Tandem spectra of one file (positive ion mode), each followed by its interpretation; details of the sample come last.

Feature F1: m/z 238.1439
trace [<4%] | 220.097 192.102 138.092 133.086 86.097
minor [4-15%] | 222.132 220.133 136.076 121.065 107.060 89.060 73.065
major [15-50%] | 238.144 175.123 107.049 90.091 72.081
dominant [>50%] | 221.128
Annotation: Ion formula probably C13H20NO3+. Some main peaks are unassigned, so the spectrum may be mixed. It comes off at 2.2 min.

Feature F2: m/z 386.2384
minor [4-15%] | 177.112 [C8H17O4+] 157.134 116.071 114.066 84.045
major [15-50%] | 363.042 341.180 [C14H29O9+ loss of C2H7N] 283.085 265.075 129.103 87.044 [C4H7O2+] 84.081 72.081 70.065
dominant [>50%] | 133.086 [C6H13O3+] 103.039 [C4H7O3+] 89.060 [C4H9O2+] 86.097
Annotation: Composition C16H36NO9+; not identified further. This scan alone may not settle the call. It comes off at 2.3 min.

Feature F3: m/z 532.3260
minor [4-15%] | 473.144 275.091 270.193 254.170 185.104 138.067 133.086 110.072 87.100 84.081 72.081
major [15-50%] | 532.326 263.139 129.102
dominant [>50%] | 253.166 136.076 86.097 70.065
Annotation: By mass alone: 138.067 C6H8N3O+, 136.076 C8H10NO+, 133.086 C6H13O3+, 129.102 C6H13N2O+, 110.072 C5H8N3+, 86.097 C5H12N+, 84.081 C5H10N+, 72.081 C4H10N+, 70.065 C4H8N+. No formula scored well. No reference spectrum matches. It comes off at 2.5 min.

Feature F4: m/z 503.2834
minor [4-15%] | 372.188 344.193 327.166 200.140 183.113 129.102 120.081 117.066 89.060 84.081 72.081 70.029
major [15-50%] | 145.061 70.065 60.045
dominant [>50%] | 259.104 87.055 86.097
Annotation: By mass alone: 145.061 C5H9N2O3+, 129.102 C6H13N2O+, 120.081 C8H10N+, 117.066 C4H9N2O2+, 89.060 C4H9O2+, 87.055 C3H7N2O+, 86.097 C5H12N+, 84.081 C5H10N+, 72.081 C4H10N+, 70.065 C4H8N+, 70.029 C3H4NO+, 60.045 C2H6NO+. No formula scored well. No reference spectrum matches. It comes off at 2.5 min.

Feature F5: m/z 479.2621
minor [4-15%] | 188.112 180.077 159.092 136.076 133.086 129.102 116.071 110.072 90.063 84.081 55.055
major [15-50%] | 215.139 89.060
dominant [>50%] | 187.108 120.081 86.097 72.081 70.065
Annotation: By mass alone: 159.092 C10H11N2+, 136.076 C8H10NO+, 133.086 C6H13O3+, 129.102 C6H13N2O+, 120.081 C8H10N+, 116.071 C5H10NO2+, 110.072 C5H8N3+, 89.060 C4H9O2+, 86.097 C5H12N+, 84.081 C5H10N+, 72.081 C4H10N+, 70.065 C4H8N+, 55.055 C4H7+. No formula scored well. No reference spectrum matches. It comes off at 2.7 min.

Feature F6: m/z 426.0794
minor [4-15%] | 381.175 235.144 150.092 [C9H12NO+] 149.071 [C8H9N2O+] 138.092 [C8H12NO+] 116.071 [C5H10NO2+] 84.081 [C5H10N+]
major [15-50%] | 380.170 329.115 161.071 [C9H9N2O+] 136.076 [C8H10NO+] 121.065 [C8H9O+] 120.081 [C8H10N+] 86.097 [C5H12N+] 72.081 [C4H10N+] 70.065 [C4H8N+]
dominant [>50%] | 328.111 [C17H18N3O2S+ loss of H2O4S] 142.027 [C6H6O4+•]
Annotation: C17H20N3O6S2+; most likely C17H19N3O6S2 as [M+H]+. No structure assigned. Likely class: Benzimidazoles. This scan alone may not settle the call. It comes off at 2.8 min.

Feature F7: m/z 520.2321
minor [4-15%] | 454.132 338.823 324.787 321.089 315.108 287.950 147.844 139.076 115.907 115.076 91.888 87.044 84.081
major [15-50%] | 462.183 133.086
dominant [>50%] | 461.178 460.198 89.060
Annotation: By mass alone: 133.086 C6H13O3+, 115.076 C6H11O2+, 89.060 C4H9O2+, 87.044 C4H7O2+, 84.081 C5H10N+. No formula scored well. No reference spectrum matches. It comes off at 3.7 min.

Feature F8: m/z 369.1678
minor [4-15%] | 333.206 299.201 259.871 210.185 177.055 [C10H9O3+ loss of C10H17NaO2] 161.132 [C12H17+] 131.086 [C10H11+] 123.081 [C8H11O+] 119.086 [C9H11+] 117.091 [C6H13O2+] 109.101 [C8H13+] 107.086 [C8H11+] 97.065 [C6H9O+] 95.086 [C7H11+] 91.889
major [15-50%] | 205.084 [C10H14NaO3+ loss of C10H12O2] 59.050 [C3H7O+]
dominant [>50%] | 369.167 [precursor]
Annotation: Ion formula probably C20H26NaO5+. It comes off at 4.3 min.

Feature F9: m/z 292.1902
minor [4-15%] | 275.200 178.086 [C10H12NO2+ loss of C7H14O] 177.091 [C11H13O2+ loss of C6H13NO] 177.055 [C10H9O3+ loss of C7H17N] 172.170 [C10H22NO+ loss of C7H4O2] 156.138 [C9H18NO+ loss of C8H8O2] 151.076 [C9H11O2+ loss of C8H15NO] 138.064 123.044 [C7H7O2+ loss of C10H19NO] 114.128 [C7H16N+ loss of C10H10O3] 107.086 [C8H11+ loss of C9H15NO3] 95.086 [C7H11+ loss of C10H15NO3] 93.070 [C7H9+ loss of C10H17NO3] 81.070 [C6H9+] 79.055 [C6H7+] 67.055 [C5H7+]
major [15-50%] | 292.190 [precursor]
dominant [>50%] | 137.060 [C8H9O2+ loss of C9H17NO]
Annotation: Ion formula probably C17H26NO3+. It comes off at 4.6 min.

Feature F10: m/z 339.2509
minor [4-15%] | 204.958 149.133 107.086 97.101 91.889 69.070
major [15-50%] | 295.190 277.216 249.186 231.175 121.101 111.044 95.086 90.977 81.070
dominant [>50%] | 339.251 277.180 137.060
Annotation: Ion formula probably C18H36NaO4+. This scan alone may not settle the call. It comes off at 5.3 min.

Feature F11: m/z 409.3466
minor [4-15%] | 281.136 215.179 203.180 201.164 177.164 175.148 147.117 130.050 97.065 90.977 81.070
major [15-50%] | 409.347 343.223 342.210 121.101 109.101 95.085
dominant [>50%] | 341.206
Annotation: Ion formula probably C29H45O+. This spectrum alone may not be enough to confirm it. Some main peaks are unassigned, so the spectrum may be mixed. It comes off at 5.5 min.

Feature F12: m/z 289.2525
major [15-50%] | 231.211 [C17H27+ loss of C3H6O] 177.055 175.148 [C13H19+ loss of C7H14O] 163.148 [C12H19+ loss of C8H14O] 161.133 [C12H17+ loss of C8H16O] 147.117 [C11H15+ loss of C9H18O] 135.117 [C10H15+ loss of C10H18O] 123.117 [C9H15+ loss of C11H18O] 121.101 [C9H13+ loss of C11H20O] 119.086 [C9H11+ loss of C11H22O]
dominant [>50%] | 289.253 [precursor] 271.242 [C20H31+ loss of H2O] 149.133 [C11H17+ loss of C9H16O] 109.101 [C8H13+ loss of C12H20O] 107.086 [C8H11+ loss of C12H22O] 95.086 [C7H11+ loss of C13H22O] 90.977 81.070 [C6H9+]
Annotation: Composition C20H33O+; not identified further. It comes off at 5.5 min.

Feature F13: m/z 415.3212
minor [4-15%] | 255.211 [C19H27+ loss of C8H16O3] 254.198 151.075 [C9H11O2+] 147.117 [C11H15+] 121.102 [C9H13+] 120.089 111.044 [C6H7O2+] 95.086 [C7H11+] 81.070 [C6H9+]
major [15-50%] | 415.321 [precursor] 273.221 [C19H29O+ loss of C8H14O2] 272.209 253.195 [C19H25+ loss of C8H18O3] 157.101 [C12H13+] 109.101 [C8H13+] 69.070 [C5H9+]
dominant [>50%] | 271.206 [C19H27O+ loss of C8H16O2] 119.086 [C9H11+]
Annotation: [M+H]+ of C27H42O3; best candidate, uncertain: diosgenin, CC1CCC2(OC1)OC1CC3C4CC=C5CC(O)CCC5(C)C4CCC3(C)C1C2C. Likely class: Prenol lipids. It comes off at 6.7 min.
Possible structures for C27H42O3 [M+H]+ (probability): diosgenin, CC1CCC2(OC1)OC1CC3C4CC=C5CC(O)CCC5(C)C4CCC3(C)C1C2C 0.59; CC1CCC2(OC1)OC1CC3C4CC(O)C5CC=CCC5(C)C4CCC3(C)C1C2C 0.09; CC1CCC2(OC1)OC1CC3C4CC=C5CC(O)CCC5(C)C4CCC3C1(C)C2C 0.06; CC1CCC2(OC1)OC1C(O)C3C4CCC5CC=CCC5(C)C4CCC3(C)C1C2C 0.04; not listed 0.22

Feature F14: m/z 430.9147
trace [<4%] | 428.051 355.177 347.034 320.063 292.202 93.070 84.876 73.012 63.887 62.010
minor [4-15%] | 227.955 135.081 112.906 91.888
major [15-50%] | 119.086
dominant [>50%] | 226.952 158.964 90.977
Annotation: Probably not a sample metabolite as such: salt cluster ion, C6H6O12Na7+. It comes off at 7.5 min.
